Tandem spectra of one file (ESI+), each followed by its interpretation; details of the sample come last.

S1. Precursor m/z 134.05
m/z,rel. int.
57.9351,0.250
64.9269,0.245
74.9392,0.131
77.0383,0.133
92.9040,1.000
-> Likely inorganic or metal-containing ion. A better scan would help confirm this. Eluted at 10.4 min.

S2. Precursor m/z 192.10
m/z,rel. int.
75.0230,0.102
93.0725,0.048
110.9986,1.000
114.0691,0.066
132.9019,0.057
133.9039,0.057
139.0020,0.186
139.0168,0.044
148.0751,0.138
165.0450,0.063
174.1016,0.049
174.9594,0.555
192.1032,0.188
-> Likely inorganic or metal-containing ion. A better scan would help confirm this. Eluted at 10.4 min.

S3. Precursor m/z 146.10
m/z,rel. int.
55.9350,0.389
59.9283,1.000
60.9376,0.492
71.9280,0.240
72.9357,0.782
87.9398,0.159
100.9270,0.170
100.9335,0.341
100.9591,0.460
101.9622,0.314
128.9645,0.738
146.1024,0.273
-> Likely inorganic or metal-containing ion. Eluted at 10.4 min.

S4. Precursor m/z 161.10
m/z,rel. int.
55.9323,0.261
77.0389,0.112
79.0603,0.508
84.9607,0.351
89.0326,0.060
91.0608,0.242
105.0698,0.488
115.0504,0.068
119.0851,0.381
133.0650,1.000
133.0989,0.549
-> Likely inorganic or metal-containing ion. A better scan would help confirm this. Eluted at 10.4 min.

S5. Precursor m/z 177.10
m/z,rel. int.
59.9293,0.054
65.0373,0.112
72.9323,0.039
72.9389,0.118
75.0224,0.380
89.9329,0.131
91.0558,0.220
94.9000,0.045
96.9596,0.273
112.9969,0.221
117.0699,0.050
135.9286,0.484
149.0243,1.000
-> Likely inorganic or metal-containing ion. A better scan would help confirm this. Eluted at 10.4 min.

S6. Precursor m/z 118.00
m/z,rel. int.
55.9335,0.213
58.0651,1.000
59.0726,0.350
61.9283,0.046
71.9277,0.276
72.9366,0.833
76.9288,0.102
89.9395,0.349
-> Likely inorganic or metal-containing ion. Eluted at 10.4 min.

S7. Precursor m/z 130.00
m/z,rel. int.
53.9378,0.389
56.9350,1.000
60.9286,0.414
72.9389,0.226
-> Likely inorganic or metal-containing ion. A better scan would help confirm this. Eluted at 10.4 min.

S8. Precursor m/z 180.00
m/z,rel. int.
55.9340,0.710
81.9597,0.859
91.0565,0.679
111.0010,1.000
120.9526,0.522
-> Likely inorganic or metal-containing ion. A better scan would help confirm this. Eluted at 10.4 min.

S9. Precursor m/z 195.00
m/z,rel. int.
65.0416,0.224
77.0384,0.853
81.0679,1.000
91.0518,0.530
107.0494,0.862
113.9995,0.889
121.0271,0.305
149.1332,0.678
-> No formula scored well. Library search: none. Eluted at 10.4 min.

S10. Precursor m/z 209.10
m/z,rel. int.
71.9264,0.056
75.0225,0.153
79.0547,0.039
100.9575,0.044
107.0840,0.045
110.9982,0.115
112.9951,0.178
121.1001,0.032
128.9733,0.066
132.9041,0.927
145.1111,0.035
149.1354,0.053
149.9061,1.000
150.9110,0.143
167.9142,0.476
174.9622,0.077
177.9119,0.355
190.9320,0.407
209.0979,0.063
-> Likely inorganic or metal-containing ion. Eluted at 10.4 min.

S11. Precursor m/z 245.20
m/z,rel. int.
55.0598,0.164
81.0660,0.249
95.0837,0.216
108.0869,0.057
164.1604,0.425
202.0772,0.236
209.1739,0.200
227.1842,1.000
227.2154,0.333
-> Likely inorganic or metal-containing ion. A better scan would help confirm this. Eluted at 10.4 min.

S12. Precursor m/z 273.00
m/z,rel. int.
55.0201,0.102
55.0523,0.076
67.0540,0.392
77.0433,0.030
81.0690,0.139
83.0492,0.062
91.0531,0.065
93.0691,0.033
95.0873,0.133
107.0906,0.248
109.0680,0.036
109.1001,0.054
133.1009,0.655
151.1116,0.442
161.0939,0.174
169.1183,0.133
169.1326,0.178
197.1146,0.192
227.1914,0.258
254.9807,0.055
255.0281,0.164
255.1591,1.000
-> Likely inorganic or metal-containing ion. A better scan would help confirm this. Eluted at 10.4 min.

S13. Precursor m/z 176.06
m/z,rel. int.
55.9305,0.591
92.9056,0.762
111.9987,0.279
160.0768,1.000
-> Likely inorganic or metal-containing ion. A better scan would help confirm this. Eluted at 10.4 min.

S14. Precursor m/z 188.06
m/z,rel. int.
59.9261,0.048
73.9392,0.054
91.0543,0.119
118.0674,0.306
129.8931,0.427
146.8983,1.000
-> Likely inorganic or metal-containing ion. A better scan would help confirm this. Eluted at 10.4 min.

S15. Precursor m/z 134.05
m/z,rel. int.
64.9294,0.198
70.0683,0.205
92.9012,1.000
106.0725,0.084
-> Likely inorganic or metal-containing ion. A better scan would help confirm this. Eluted at 10.4 min.

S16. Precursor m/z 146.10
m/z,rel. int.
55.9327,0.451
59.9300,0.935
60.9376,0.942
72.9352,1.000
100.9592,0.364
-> Likely inorganic or metal-containing ion. A better scan would help confirm this. Eluted at 10.4 min.

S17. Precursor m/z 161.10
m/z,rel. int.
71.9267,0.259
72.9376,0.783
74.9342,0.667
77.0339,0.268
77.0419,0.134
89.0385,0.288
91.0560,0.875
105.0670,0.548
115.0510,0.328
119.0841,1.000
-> Likely inorganic or metal-containing ion. A better scan would help confirm this. Eluted at 10.4 min.

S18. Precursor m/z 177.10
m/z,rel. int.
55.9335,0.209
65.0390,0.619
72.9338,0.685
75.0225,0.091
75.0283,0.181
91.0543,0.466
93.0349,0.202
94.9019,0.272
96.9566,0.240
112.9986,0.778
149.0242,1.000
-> Low-mass fragments fit 65.0390 C5H5+. No formula scored well. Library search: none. Eluted at 10.4 min.

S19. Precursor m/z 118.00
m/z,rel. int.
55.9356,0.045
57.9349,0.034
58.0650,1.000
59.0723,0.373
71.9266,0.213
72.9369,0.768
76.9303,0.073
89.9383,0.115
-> Likely inorganic or metal-containing ion. Eluted at 10.4 min.

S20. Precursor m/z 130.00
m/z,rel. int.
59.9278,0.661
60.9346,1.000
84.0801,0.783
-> Likely inorganic or metal-containing ion. A better scan would help confirm this. Eluted at 10.4 min.

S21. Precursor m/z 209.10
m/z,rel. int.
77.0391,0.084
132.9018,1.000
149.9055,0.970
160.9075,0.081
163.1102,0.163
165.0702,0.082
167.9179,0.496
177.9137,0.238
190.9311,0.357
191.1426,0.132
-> Likely inorganic or metal-containing ion. Eluted at 10.4 min.

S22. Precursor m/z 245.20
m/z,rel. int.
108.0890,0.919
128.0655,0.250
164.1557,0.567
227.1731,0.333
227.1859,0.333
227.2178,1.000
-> Likely inorganic or metal-containing ion. A better scan would help confirm this. Eluted at 10.4 min.

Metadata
Source: Mus musculus
Instrument: ABI Sciex 5600 TripleTOF
Study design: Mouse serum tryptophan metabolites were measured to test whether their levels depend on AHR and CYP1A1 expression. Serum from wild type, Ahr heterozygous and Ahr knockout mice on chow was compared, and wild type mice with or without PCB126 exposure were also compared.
Material: serum
Treatment: none (chow diet)
Genotype: wild type
Sample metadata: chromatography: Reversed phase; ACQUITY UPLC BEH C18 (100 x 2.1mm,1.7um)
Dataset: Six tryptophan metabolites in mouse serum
